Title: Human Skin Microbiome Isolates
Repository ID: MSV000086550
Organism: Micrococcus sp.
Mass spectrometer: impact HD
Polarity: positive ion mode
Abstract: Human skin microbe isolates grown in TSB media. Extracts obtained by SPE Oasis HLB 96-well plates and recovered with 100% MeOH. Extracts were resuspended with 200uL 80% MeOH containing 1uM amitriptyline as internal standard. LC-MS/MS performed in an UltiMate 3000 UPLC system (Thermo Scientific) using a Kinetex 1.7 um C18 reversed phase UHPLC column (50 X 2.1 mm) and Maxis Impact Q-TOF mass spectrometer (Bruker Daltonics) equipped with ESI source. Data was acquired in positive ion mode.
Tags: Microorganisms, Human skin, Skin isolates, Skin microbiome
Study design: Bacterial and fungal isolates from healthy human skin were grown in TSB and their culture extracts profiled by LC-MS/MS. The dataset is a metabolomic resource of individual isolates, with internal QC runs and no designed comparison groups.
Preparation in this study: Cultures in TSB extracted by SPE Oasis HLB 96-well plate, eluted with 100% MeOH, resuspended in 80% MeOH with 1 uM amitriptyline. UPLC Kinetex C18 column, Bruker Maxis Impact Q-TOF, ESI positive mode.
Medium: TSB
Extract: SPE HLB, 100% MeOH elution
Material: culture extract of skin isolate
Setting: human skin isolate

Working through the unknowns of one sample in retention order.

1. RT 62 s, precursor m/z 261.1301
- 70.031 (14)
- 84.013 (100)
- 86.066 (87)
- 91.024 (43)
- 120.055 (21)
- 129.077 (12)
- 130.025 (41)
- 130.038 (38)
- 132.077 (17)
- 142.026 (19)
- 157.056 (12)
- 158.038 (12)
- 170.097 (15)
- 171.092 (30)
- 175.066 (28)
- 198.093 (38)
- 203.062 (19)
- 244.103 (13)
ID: Mass differences fit NH3 to 244.103. By mass alone: 120.055 C6H6N3+.

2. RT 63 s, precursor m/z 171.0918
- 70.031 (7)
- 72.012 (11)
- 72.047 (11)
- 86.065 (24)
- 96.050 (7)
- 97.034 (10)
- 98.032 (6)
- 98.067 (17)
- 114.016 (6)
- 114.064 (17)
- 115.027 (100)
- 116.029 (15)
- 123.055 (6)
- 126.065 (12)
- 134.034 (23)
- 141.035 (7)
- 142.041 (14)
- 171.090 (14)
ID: Unassigned.

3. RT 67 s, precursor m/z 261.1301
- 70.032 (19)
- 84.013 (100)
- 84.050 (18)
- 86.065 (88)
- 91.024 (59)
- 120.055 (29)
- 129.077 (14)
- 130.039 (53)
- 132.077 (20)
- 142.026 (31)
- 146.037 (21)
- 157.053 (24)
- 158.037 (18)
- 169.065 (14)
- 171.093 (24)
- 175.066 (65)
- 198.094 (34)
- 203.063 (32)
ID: No confident match or formula.

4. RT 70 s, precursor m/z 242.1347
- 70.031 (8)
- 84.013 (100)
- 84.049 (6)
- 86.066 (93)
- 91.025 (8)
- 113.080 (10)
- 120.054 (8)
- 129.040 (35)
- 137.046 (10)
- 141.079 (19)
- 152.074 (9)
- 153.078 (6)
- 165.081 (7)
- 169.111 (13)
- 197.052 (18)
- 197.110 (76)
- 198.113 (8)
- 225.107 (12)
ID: Mass differences fit NH3 to 225.107. By mass alone: 137.046 C5H5N4O+.

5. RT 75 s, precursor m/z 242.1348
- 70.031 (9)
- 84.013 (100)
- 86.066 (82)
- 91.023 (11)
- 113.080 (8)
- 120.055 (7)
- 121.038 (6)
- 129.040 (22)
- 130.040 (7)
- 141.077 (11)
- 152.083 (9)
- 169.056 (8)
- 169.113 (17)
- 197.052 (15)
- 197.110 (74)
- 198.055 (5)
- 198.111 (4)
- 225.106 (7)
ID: By mass alone: 141.077 C5H9N4O+.

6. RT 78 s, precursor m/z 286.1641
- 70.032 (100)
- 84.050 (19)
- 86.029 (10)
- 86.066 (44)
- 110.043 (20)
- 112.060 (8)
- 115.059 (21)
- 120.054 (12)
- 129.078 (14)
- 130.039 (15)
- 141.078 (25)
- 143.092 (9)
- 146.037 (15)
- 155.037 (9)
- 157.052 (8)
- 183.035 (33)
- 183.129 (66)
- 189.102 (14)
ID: By mass alone: 143.092 C5H11N4O+, 130.039 C7H4N3+.

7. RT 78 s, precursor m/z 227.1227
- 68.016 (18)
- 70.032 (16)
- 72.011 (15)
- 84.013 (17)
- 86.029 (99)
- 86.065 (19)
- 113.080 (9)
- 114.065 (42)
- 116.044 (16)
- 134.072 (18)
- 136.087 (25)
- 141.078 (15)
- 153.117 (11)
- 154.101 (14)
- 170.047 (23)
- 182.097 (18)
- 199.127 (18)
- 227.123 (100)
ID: Mass differences fit CO to 199.127.

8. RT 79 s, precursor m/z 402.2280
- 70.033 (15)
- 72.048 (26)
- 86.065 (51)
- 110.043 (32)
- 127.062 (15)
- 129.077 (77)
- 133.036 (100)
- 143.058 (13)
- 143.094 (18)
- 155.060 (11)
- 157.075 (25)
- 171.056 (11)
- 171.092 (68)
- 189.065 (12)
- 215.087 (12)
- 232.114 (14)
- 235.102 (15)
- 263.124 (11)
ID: By mass alone: 171.092 C11H11N2+.

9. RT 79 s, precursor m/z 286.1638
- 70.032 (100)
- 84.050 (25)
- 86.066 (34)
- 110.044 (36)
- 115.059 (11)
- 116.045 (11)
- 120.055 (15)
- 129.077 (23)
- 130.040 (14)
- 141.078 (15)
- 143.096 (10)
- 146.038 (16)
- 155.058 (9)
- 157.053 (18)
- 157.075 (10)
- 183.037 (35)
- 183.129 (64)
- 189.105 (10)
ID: Not annotated.

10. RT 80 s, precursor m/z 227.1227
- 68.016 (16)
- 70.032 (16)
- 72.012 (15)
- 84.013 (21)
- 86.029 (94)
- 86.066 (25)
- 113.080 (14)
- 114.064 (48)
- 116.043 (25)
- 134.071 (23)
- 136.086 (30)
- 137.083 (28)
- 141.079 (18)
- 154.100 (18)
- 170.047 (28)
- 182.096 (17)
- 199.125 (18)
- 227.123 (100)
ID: The ion at 114.064 would be the monomer if this is a proton-bound dimer.

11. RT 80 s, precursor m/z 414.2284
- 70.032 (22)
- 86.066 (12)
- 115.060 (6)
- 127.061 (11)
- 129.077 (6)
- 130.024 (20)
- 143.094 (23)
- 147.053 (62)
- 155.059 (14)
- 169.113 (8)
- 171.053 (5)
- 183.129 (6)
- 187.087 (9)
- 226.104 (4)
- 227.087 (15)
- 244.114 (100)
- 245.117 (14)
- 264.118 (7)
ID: Reads as magnesium adduct ion (MgC18H36N3O4S+). (p = 0.63)

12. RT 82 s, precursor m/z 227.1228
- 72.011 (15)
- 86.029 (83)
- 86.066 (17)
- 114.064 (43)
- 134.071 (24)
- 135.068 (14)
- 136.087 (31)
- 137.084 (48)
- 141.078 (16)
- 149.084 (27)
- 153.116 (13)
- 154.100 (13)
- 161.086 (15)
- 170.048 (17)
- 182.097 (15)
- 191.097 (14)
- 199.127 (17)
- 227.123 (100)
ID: The ion at 114.064 would be the monomer if this is a proton-bound dimer. Mass differences fit CO to 199.127.

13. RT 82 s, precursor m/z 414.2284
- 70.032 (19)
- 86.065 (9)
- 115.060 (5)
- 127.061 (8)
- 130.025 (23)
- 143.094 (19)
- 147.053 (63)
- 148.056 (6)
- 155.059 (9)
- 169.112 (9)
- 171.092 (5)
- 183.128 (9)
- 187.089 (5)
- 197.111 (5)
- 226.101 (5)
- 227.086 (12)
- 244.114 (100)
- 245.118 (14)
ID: Reads as magnesium adduct ion (MgC18H36N3O4S+). (p = 0.63)

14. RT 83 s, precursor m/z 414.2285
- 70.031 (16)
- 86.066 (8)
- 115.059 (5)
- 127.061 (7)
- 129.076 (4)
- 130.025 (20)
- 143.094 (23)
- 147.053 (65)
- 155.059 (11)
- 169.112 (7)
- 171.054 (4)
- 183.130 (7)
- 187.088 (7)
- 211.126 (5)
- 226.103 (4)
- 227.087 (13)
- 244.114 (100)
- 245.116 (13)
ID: Reads as magnesium adduct ion (MgC18H36N3O4S+). (p = 0.63)

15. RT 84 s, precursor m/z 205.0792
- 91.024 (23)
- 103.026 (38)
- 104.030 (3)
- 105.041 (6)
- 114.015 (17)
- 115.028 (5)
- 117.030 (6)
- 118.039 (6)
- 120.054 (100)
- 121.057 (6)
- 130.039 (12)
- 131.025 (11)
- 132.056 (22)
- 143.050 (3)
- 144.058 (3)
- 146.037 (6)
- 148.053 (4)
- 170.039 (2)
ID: Mass differences fit C3H9NO2 to 114.015.

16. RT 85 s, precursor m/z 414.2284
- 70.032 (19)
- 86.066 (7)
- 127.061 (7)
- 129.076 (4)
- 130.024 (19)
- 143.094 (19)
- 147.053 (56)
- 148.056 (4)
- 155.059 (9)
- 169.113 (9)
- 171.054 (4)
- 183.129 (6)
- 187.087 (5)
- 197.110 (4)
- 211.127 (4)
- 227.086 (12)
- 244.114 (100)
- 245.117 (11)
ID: Reads as magnesium adduct ion (MgC18H36N3O4S+). (p = 0.63)

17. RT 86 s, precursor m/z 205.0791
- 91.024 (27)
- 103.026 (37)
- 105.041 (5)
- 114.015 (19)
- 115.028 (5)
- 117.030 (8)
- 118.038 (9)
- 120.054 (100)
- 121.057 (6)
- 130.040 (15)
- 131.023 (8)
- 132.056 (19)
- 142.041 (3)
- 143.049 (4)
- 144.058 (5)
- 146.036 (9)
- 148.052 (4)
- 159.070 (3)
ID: Mass differences fit C3H9NO2 to 114.015.

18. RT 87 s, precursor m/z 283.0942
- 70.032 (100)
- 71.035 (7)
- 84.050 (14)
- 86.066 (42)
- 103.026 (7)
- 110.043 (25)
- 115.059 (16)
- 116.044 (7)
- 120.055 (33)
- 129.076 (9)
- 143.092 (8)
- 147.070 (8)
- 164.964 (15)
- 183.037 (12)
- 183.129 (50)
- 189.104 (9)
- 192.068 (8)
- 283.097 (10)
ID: By mass alone: 143.092 C5H11N4O+.

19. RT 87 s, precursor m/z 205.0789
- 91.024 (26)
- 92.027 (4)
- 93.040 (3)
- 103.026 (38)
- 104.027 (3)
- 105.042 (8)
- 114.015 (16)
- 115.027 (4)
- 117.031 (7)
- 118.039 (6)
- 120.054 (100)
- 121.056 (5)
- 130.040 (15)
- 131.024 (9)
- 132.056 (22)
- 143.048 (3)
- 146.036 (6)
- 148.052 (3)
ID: Mass differences fit C3H9NO2 to 114.015.

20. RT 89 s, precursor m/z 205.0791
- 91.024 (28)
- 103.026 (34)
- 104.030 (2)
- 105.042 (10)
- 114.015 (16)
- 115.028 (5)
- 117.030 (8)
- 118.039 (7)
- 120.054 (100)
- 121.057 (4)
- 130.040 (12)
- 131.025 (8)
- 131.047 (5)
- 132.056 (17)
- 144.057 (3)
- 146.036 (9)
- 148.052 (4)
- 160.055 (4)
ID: Mass differences fit C3H9NO2 to 114.015.

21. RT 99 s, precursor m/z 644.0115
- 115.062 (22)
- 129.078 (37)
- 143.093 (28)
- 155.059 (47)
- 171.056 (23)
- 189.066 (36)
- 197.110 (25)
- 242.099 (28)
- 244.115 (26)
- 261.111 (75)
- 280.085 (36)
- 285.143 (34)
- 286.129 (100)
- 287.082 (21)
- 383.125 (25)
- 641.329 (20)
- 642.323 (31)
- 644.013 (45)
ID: By mass alone: 143.093 C5H11N4O+.

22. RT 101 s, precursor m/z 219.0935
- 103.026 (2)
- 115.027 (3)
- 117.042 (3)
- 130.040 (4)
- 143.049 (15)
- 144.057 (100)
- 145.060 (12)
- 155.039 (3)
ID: Likely inorganic or metal-containing ion. A better scan would help confirm this. (p = 0.78)

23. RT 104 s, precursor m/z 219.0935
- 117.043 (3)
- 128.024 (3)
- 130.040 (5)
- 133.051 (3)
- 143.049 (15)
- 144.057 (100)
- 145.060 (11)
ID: Likely inorganic or metal-containing ion. A better scan would help confirm this. (p = 0.78)

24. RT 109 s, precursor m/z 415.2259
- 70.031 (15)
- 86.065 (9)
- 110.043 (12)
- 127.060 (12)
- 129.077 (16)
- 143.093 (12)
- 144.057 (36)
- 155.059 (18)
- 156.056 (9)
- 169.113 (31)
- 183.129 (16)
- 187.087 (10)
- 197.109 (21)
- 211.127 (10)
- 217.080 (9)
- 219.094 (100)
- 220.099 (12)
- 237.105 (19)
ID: By mass alone: 156.056 C9H6N3+, 143.093 C5H11N4O+.

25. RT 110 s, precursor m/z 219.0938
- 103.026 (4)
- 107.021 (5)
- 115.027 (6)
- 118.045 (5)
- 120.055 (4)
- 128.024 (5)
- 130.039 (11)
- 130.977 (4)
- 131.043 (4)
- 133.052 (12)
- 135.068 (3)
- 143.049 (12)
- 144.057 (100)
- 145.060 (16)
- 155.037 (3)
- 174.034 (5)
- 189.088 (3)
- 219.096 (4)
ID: Likely inorganic or metal-containing ion. A better scan would help confirm this. (p = 0.74)
